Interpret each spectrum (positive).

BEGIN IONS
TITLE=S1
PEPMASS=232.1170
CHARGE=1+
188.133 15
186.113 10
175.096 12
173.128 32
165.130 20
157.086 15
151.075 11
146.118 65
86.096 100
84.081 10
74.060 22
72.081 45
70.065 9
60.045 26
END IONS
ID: Ion formula probably C10H18NO5+. Likely class: Carboxylic acids and derivatives. Retention 101 s.
Peak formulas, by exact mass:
  186.113 = C9H16NO3+
  175.096 = C8H15O4+
  157.086 = C8H13O3+
  151.075 = C9H11O2+
  146.118 = C7H16NO2+
  86.096 = C5H12N+
  84.081 = C5H10N+
  74.060 = C3H8NO+
  72.081 = C4H10N+
  70.065 = C4H8N+
  60.045 = C2H6NO+

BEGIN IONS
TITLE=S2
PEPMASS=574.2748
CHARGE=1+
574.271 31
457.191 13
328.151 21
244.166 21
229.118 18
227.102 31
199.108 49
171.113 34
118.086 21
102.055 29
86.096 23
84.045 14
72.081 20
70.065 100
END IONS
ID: C24H40N5O11+; most likely C24H39N5O11 as [M+H]+. No structure assigned. Retention 85 s.
Peak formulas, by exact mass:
  574.271 = C24H40N5O11+ precursor
  457.191 = C19H29N4O9+
  328.151 = C14H22N3O6+
  244.166 = C11H22N3O3+
  229.118 = C10H17N2O4+
  227.102 = C10H15N2O4+
  199.108 = C9H15N2O3+
  171.113 = C8H15N2O2+
  118.086 = C5H12NO2+
  102.055 = C4H8NO2+
  86.096 = C5H12N+
  84.045 = C4H6NO+
  72.081 = C4H10N+
  70.065 = C4H8N+

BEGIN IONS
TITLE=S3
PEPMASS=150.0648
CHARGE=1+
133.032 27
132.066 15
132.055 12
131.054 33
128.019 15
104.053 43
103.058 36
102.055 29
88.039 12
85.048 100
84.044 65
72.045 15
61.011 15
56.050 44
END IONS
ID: Fragments with one fitting formula: 102.055 C4H8NO2+, 88.039 C3H6NO2+, 84.044 C4H6NO+, 72.045 C3H6NO+, 56.050 C3H6N+. No formula scored well. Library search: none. Retention 17 s.

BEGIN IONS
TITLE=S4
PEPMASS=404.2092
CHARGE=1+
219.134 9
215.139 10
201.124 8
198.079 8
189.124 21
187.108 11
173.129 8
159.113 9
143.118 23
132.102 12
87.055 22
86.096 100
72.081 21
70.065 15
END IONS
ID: Fragments with one fitting formula: 87.055 C3H7N2O+, 86.096 C5H12N+, 72.081 C4H10N+, 70.065 C4H8N+. No formula scored well. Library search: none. Retention 40 s.

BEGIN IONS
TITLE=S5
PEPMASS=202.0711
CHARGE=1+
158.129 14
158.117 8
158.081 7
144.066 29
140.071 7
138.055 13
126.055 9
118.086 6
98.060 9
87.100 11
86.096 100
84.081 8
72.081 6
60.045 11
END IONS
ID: Ion formula probably C8H12NO5+. Retention 31 s.
Peak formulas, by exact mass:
  158.081 = C7H12NO3+
  144.066 = C6H10NO3+
  140.071 = C7H10NO2+
  138.055 = C7H8NO2+
  126.055 = C6H8NO2+
  118.086 = C5H12NO2+
  98.060 = C5H8NO+
  86.096 = C5H12N+
  84.081 = C5H10N+
  72.081 = C4H10N+
  60.045 = C2H6NO+

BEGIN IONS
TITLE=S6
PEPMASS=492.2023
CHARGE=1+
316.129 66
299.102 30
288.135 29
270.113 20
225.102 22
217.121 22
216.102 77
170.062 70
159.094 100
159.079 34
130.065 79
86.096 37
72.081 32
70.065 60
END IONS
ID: Fragments with one fitting formula: 130.065 C9H8N+, 86.096 C5H12N+, 72.081 C4H10N+, 70.065 C4H8N+. No formula scored well. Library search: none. Retention 89 s.

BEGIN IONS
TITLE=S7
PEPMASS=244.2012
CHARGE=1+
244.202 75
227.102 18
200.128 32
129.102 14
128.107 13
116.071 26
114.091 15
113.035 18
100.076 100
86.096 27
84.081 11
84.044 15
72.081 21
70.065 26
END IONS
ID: Ion formula probably C12H26N3O2+. A better scan would help confirm this. Retention 28 s.
Peak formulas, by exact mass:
  244.202 = C12H26N3O2+ precursor
  129.102 = C6H13N2O+
  128.107 = C7H14NO+
  116.071 = C5H10NO2+
  114.091 = C6H12NO+
  113.035 = C4H5N2O2+
  100.076 = C5H10NO+
  86.096 = C5H12N+
  84.081 = C5H10N+
  84.044 = C4H6NO+
  72.081 = C4H10N+
  70.065 = C4H8N+

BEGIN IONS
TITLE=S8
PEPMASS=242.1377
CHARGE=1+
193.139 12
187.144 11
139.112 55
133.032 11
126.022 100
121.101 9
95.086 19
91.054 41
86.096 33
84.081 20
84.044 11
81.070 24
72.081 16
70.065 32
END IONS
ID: Ion formula probably C12H20NO4+. Another ion of the same compound would help confirm this. Retention 69 s.
Peak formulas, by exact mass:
  139.112 = C9H15O+
  121.101 = C9H13+
  95.086 = C7H11+
  91.054 = C7H7+
  86.096 = C5H12N+
  84.081 = C5H10N+
  84.044 = C4H6NO+
  81.070 = C6H9+
  72.081 = C4H10N+
  70.065 = C4H8N+

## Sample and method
Sample origin: Mus musculus
Instrument: Q-Exactive
Preparation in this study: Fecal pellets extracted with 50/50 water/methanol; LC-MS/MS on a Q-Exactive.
Material: feces
Latitude and longitude as deposited: 32.84 N, 117.26 W
Cage: 7
Treatment: room air control
Extract: 50/50 water/methanol
Medium: high-fat diet
Setting: On counter
Dose: 6 weeks
Genotype: LDLR knockout
Time: collection 11
Data set: Mouse Fecal Metabolites
